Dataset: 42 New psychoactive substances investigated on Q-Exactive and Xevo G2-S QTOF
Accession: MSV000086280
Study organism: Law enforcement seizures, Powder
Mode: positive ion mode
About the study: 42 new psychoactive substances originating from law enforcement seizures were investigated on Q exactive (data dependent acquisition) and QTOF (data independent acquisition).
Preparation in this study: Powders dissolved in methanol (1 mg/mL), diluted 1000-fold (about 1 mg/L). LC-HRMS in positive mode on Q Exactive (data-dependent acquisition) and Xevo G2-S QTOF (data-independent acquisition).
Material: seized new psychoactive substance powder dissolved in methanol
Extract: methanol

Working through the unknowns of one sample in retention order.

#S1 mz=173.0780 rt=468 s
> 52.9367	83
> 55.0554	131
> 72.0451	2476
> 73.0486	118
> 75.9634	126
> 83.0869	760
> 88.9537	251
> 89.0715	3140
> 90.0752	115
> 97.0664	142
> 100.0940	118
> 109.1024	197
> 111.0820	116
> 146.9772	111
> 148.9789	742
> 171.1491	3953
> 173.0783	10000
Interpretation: Composition C6H14NaO4+; not identified further. This ion alone may not settle the call.

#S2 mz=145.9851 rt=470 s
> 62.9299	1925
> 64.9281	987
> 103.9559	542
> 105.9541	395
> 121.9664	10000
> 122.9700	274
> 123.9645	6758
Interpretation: Likely inorganic or metal-containing ion.

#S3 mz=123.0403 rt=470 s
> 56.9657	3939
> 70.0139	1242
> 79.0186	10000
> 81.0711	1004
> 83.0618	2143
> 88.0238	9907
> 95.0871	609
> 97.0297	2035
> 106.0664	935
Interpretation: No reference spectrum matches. No confident formula.

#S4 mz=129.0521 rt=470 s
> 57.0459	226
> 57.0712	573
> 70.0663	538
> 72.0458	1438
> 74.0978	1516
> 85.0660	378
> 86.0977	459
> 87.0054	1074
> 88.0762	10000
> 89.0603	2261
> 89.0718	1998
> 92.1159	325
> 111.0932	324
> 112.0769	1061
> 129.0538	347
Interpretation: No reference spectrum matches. No confident formula. Mass differences fit C3H6 to 87.0054. Small ions: 89.0603 C4H9O2+, 57.0712 C4H9+. Commonly read as 89.0603 (polyethylene glycol unit), though other structures fit.

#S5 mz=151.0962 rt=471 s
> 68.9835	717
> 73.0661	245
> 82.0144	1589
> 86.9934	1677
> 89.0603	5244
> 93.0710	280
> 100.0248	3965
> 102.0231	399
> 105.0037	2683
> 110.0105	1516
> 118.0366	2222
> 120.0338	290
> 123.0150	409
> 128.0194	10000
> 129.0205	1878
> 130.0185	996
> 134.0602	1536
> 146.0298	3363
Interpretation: Composition C6H15O4+; not identified further. Much of the strong signal is not assigned to this ion.

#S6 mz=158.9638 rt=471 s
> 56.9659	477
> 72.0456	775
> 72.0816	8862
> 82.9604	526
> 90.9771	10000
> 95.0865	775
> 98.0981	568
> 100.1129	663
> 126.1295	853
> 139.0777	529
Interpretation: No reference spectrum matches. No confident formula.

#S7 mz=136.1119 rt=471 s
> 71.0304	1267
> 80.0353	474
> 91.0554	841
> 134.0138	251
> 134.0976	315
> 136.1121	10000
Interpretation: Composition C9H14N+; not identified further.

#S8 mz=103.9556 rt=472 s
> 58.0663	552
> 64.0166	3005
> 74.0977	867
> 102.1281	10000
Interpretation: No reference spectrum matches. No confident formula.
